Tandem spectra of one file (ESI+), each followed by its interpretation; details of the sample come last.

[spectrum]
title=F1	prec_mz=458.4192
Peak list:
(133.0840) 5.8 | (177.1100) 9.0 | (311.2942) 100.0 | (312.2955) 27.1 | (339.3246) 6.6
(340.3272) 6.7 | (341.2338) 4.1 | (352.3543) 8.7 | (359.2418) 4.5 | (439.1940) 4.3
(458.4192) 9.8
Formula candidates: C27H56NO4+ (score 0.63, explains 60%). Under C27H56NO4+: peaks explained: 352.3543 C23H46NO+, 339.3246 C22H43O2+, 311.2942 C20H39O2+. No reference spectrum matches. RT = 9.2 min

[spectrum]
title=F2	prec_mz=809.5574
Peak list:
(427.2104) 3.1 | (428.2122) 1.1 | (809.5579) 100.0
The ion is C40H82NaO14+. This ion alone may not settle the call. RT = 9.2 min

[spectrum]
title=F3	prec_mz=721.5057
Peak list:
(307.2646) 9.3 [C20H35O2+] | (309.2802) 6.1 [C20H37O2+] | (323.2555) 24.1 | (325.2702) 4.3 | (465.2134) 3.9
(721.5059) 100.0 [C36H74NaO12+ (precursor)]
Tentative composition C36H74NaO12+. This ion alone may not settle the call. RT = 9.4 min

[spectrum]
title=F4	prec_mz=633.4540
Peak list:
(283.2617) 3.0 [C18H35O2+] | (353.2688) 2.5 [C19H38NaO4+] | (633.4556) 100.0 [C32H66NaO10+ (precursor)]
Ion C32H66NaO10+, likely [M+Na]+ of C32H66O10; structure open. Likely class: Organooxygen compounds. This ion alone may not settle the call. RT = 9.4 min

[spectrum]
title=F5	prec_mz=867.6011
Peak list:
(133.0868) 3.2 [C6H13O3+] | (177.1091) 2.0 | (867.6009) 100.0 [C43H88NaO15+ (precursor)]
Tentatively CCCCCCCCCCCCCCCOCCOCCOCCOCCOCCOCCOCCOCCOCCOCCOCCOCCOCCOCCO or a related isomer (C43H88O15, [M+Na]+). This scan alone may not settle the call. RT = 9.7 min.
Structure candidates for C43H88O15 [M+Na]+, most likely first: CCCCCCCCCCCCCCCOCCOCCOCCOCCOCCOCCOCCOCCOCCOCCOCCOCCOCCOCCO, p=0.52; none of these, p=0.48

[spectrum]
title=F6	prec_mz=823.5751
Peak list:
(177.1120) 0.6 [C8H17O4+] | (722.5032) 0.6 | (739.4828) 0.7 [C35H72NaO14+ (loss of C6H12)] | (823.5750) 100.0 [C41H84NaO14+ (precursor)]
Ion C41H84NaO14+, likely [M+Na]+ of C41H84O14; structure open. This ion alone may not settle the call. RT = 9.7 min

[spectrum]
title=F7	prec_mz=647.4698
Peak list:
(133.0850) 4.5 [C6H13O3+] | (144.0775) 3.7 | (177.1105) 3.2 [C8H17O4+] | (188.1012) 2.8 | (221.1402) 2.1 [C10H21O5+]
(255.2262) 1.5 | (333.1878) 2.6 | (377.2091) 3.6 | (647.4689) 100.0 [C33H68NaO10+ (precursor)]
Ion C33H68NaO10+, likely [M+Na]+ of C33H68O10; structure open. RT = 9.8 min.
Structure candidates for C33H68O10 [M+Na]+, most likely first: CCCCCCCCCCCCCCCOCCOCCOCCOCCOCCOCCOCCOCCOCCO, p=0.39; CCCCCCCCCCCCCOCCOCCOCCOCCOCCOCCOCCOCCOCCOCC, p=0.12; CCCCCCCCCCCCOCC(C)OCC(C)OCC(C)OCCOCCOCCOCCOCCOCCO, p=0.05; none of these, p=0.44

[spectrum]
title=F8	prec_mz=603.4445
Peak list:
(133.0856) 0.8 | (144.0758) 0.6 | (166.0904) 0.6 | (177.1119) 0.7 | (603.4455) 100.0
Ion C31H64NaO9+, likely [M+Na]+ of C31H64O9; structure open. This scan alone may not settle the call. RT = 9.9 min.
Structure candidates for C31H64O9 [M+Na]+, most likely first: CCCCCCCCCCCCCCCOCCOCCOCCOCCOCCOCCOCCOCCO, p=0.20; CCCCCCCCCCCCCOCCOCCOCCOCCOCCOCCOCCOCCOCC, p=0.12; CCCCCCCCCCCCOCC(C)OCC(C)OCC(C)OCCOCCOCCOCCOCCO, p=0.03; none of these, p=0.65

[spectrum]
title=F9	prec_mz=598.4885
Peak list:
(113.1318) 5.5 [C8H17+] | (133.0856) 100.0 | (134.0883) 10.2 | (177.1118) 55.9 | (178.1141) 7.7
(211.2431) 5.7 [C15H31+] | (221.1380) 14.5 | (255.2676) 8.5 [C17H35O+] | (265.1651) 5.3 [C12H25O6+] | (283.1732) 8.8 [C12H27O7+]
(299.2935) 17.0 [C19H39O2+] | (300.2923) 7.5 [C18H38NO2+] | (343.3199) 7.7 | (371.2266) 20.5 [C16H35O9+] | (377.2109) 7.6
(581.4585) 23.7 [C31H65O9+ (loss of NH3)] | (582.4659) 6.7 | (598.4867) 9.6 [C31H68NO9+ (precursor)]
Tentatively CCCCCCCCCCCCCCCOCCOCCOCCOCCOCCOCCOCCOCCO or a related isomer (C31H64O9, [M+NH4]+). Likely class: Organooxygen compounds. RT = 9.9 min.
Structure candidates for C31H64O9 [M+NH4]+, most likely first: CCCCCCCCCCCCCCCOCCOCCOCCOCCOCCOCCOCCOCCO, p=0.41; none of these, p=0.59

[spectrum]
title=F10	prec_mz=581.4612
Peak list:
(133.0857) 53.8 | (144.0777) 16.8 | (166.0909) 38.5 | (177.1127) 44.6 | (188.1008) 18.0
(221.1369) 9.6 | (283.2633) 100.0 [C18H35O2+] | (284.2657) 16.6 | (289.1616) 9.9 | (333.1913) 9.0
(377.2161) 9.1
Tentative composition C31H65O9+. RT = 9.9 min.
Structure candidates for C31H64O9 [M+H]+, most likely first: CCCCCCCCCCCCCCCOCCOCCOCCOCCOCCOCCOCCOCCO, p=0.49; none of these, p=0.51

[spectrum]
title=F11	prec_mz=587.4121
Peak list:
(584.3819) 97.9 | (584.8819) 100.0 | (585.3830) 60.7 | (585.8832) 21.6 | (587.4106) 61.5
The ion is C30H60NaO9+. This ion alone may not settle the call. Much of the strong signal is not assigned to this ion. RT = 9.9 min

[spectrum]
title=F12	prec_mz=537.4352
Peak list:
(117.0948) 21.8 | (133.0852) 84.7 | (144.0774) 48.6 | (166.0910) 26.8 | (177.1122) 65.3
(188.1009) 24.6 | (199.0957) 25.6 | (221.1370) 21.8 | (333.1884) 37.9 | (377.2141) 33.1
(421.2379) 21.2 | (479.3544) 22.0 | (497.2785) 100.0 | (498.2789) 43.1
Tentative composition C29H61O8+. This scan alone may not settle the call. Much of the strong signal is not assigned to this ion. RT = 10.0 min

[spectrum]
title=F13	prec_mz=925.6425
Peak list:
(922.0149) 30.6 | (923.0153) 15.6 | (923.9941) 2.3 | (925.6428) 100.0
Tentative composition C46H94NaO16+. This ion alone may not settle the call. RT = 10.1 min

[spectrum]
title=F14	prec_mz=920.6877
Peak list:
(133.0869) 100.0 [C6H13O3+] | (177.1120) 71.3 [C8H17O4+] | (221.1383) 20.7 [C10H21O5+] | (225.2539) 23.0 | (313.3107) 31.3 [C20H41O2+]
(789.9867) 27.1 | (920.6866) 60.8 [C46H98NO16+ (precursor)]
Ion C46H98NO16+, likely [M+NH4]+ of C46H94O16; structure open. This scan alone may not settle the call. RT = 10.1 min.
Structure candidates for C46H94O16 [M+NH4]+, most likely first: CCCCCCCCCCCCCCCCOCCOCCOCCOCCOCCOCCOCCOCCOCCOCCOCCOCCOCCOCCOCCO, p=0.16; none of these, p=0.84

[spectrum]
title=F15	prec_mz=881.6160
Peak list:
(133.0877) 2.5 [C6H13O3+] | (177.1118) 1.5 [C8H17O4+] | (881.6170) 100.0 [C44H90NaO15+ (precursor)]
Ion C44H90NaO15+, likely [M+Na]+ of C44H90O15; structure open. This ion alone may not settle the call. RT = 10.1 min

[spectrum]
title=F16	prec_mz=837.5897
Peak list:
(133.0847) 1.4 [C6H13O3+] | (177.1139) 0.7 [C8H17O4+] | (283.2612) 1.0 [C18H35O2+] | (837.5905) 100.0 [C42H86NaO14+ (precursor)]
Ion C42H86NaO14+, likely [M+Na]+ of C42H86O14; structure open. This ion alone may not settle the call. RT = 10.2 min

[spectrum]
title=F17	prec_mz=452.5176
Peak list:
(310.3470) 5.2 [C21H44N+ (loss of C10H22)] | (312.3630) 14.9 [C21H46N+ (loss of C10H20)] | (313.3635) 5.4 | (452.5189) 100.0 [C31H66N+ (precursor)]
Ion C31H66N+, likely [M]+ of C31H66N; structure open. Likely class: Organonitrogen compounds. RT = 10.2 min.
Structure candidates for C31H66N [M]+, most likely first: tris-decyl(methyl)azanium, CCCCCCCCCC[N+](C)(CCCCCCCCCC)CCCCCCCCCC, p=0.48; methyl-tris(8-methylnonyl)azanium, CC(C)CCCCCCC[N+](C)(CCCCCCCC(C)C)CCCCCCCC(C)C, p=0.03; none of these, p=0.49

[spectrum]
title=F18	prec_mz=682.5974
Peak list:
(99.0442) 1.7 | (133.0999) 1.1 | (147.1158) 1.2 | (161.1324) 1.4 | (245.2257) 4.7 [C18H29+]
(263.2369) 4.1 [C18H31O+] | (283.2635) 100.0 [C18H35O2+] | (284.2667) 20.0 | (285.2685) 2.0 | (307.2635) 31.0 [C20H35O2+]
(308.2659) 6.4 | (309.2712) 1.5 | (311.2932) 3.2 | (323.2564) 1.6 | (325.2736) 10.4 [C20H37O3+]
(326.2769) 2.1 | (680.5810) 1.6 | (682.5967) 38.1 [C41H80NO6+ (precursor)]
Tentative composition C41H80NO6+. RT = 10.3 min

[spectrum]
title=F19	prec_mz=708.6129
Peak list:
(99.0450) 2.1 | (133.1021) 2.1 | (163.1479) 2.5 | (245.2263) 6.6 [C18H29+] | (263.2366) 10.8 [C18H31O+]
(264.2382) 2.1 | (307.2624) 33.7 [C20H35O2+] | (308.2664) 7.0 | (309.2789) 100.0 [C20H37O2+] | (310.2821) 22.7
(311.2879) 3.9 | (323.2567) 3.5 | (325.2734) 11.4 [C20H37O3+] | (326.2755) 5.1 | (705.5100) 3.6
(706.5151) 2.7 | (706.5973) 3.9 | (708.6130) 60.1 [C43H82NO6+ (precursor)]
Tentative composition C43H82NO6+. RT = 10.4 min

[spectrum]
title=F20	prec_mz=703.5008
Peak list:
(133.0849) 7.0 [C6H13O3+] | (144.0752) 4.9 | (166.0879) 4.2 | (177.1123) 5.4 [C8H17O4+] | (188.1031) 3.2
(199.1320) 4.3 | (309.2784) 20.3 | (311.2914) 7.2 [C20H39O2+] | (321.2368) 3.3 [C18H34NaO3+] | (323.2580) 15.4
(421.2424) 5.5 | (700.4689) 4.2 | (703.4951) 100.0 [C36H72NaO11+ (precursor)]
Tentatively CCCCCCCCCCCCCCCCCC(=O)OCCOCCOCCOCCOCCOCCOCCOCCOCCO or a related isomer (C36H72O11, [M+Na]+). This ion alone may not settle the call. RT = 10.7 min

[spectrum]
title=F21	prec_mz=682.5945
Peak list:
(133.0857) 27.9 | (141.1658) 8.1 | (144.0767) 16.1 | (166.0879) 10.1 [C9H12NO2+] | (177.1130) 26.2
(188.1030) 10.1 | (283.2628) 100.0 [C18H35O2+] | (284.2679) 20.7 | (297.2429) 10.4 [C18H33O3+] | (309.1896) 7.9
(311.2943) 26.5 [C20H39O2+] | (323.2575) 24.8 [C20H35O3+] | (325.2734) 26.0 [C20H37O3+] | (421.2377) 9.4 | (679.4413) 15.4
(680.4408) 13.6 | (680.5803) 24.7 | (682.5955) 25.0 [C41H80NO6+ (precursor)]
Tentative composition C41H80NO6+. RT = 10.7 min

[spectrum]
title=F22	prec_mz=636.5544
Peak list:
(253.2147) 100.0 [C16H29O2+] | (254.2190) 20.2 | (255.2307) 63.1 [C16H31O2+] | (256.2348) 12.4 | (281.2466) 58.5 [C18H33O2+]
(282.2495) 11.8 | (283.2621) 9.1 [C18H35O2+] | (307.2632) 39.5 [C20H35O2+] | (308.2667) 8.0 | (309.2776) 86.4 [C20H37O2+]
(310.2832) 24.4 | (311.2910) 11.8 [C20H39O2+] | (634.4106) 5.4 | (636.5561) 49.9 [C39H74NO5+ (precursor)]
Tentative composition C39H74NO5+. RT = 10.7 min

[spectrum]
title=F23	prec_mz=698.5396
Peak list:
(133.0865) 5.4 [C6H13O3+] | (269.2496) 6.3 [C17H33O2+] | (283.2632) 30.8 [C18H35O2+] | (284.2676) 7.5 | (297.2771) 9.6 [C19H37O2+]
(298.2800) 6.5 | (307.2635) 6.9 [C20H35O2+] | (311.2934) 100.0 [C20H39O2+] | (312.2964) 30.2 | (323.2530) 8.1
(324.2654) 6.3 | (325.2718) 6.3 [C20H37O3+] | (664.4312) 12.9 | (664.9422) 10.8 | (665.4299) 8.4
(695.4351) 6.5 | (695.6010) 7.5 | (696.6115) 14.3
Likely CCCCCCCCCCCCCCCCCC(=O)OCCOCCOCCOCCOCCOCCOCCOCCOCCO or a close isomer (C36H72O11, [M+NH4]+). RT = 10.7 min.
Structure candidates for C36H72O11 [M+NH4]+, most likely first: CCCCCCCCCCCCCCCCCC(=O)OCCOCCOCCOCCOCCOCCOCCOCCOCCO, p=0.70; none of these, p=0.30

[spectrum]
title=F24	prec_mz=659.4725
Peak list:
(124.0793) 1.7 | (133.0873) 6.5 | (144.0763) 5.3 | (166.0888) 4.2 | (177.1117) 6.6
(188.1028) 4.8 | (199.0926) 3.0 [C8H16NaO4+] | (210.1122) 2.4 | (221.1386) 3.6 | (232.1260) 1.7
(289.1698) 1.7 | (311.2968) 2.2 [C20H39O2+] | (312.2960) 2.2 | (313.3037) 2.1 | (333.1924) 2.0 [C16H29O7+]
(377.2144) 2.9 | (613.3387) 1.7 | (659.4702) 100.0 [C34H68NaO10+ (precursor)]
Tentatively CCCCCCCCCCCCCCCCCC(=O)OCCOCCOCCOCCOCCOCCOCCOCCO or a related isomer (C34H68O10, [M+Na]+). This ion alone may not settle the call. RT = 10.7 min

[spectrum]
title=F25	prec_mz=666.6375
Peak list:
(281.2462) 3.4 | (282.2508) 6.0 | (283.2609) 8.0 [C18H35O2+] | (307.2639) 4.8 [C20H35O2+] | (308.2670) 9.2
(309.2769) 3.5 | (311.2934) 100.0 [C20H39O2+] | (312.2964) 20.9 | (663.5767) 6.4 | (664.4417) 4.6
(664.5797) 4.2 | (666.6356) 24.5 [C42H84NO4+ (precursor)]
Tentative composition C42H84NO4+. RT = 10.8 min.
Structure candidates for C42H84NO4 [M]+, most likely first: dimethylbis[2-(octadecanoyloxy)ethyl]azanium, CCCCCCCCCCCCCCCCCC(=O)OCC[N+](C)(C)CCOC(=O)CCCCCCCCCCCCCCCCC, p=0.30; none of these, p=0.70

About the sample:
Study organism: Homo sapiens
MS platform: maXis
Preparation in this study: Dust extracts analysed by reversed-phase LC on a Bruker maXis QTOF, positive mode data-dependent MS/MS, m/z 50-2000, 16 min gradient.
Material: child mattress dust
Health: no asthma
Title: Mattress Dust
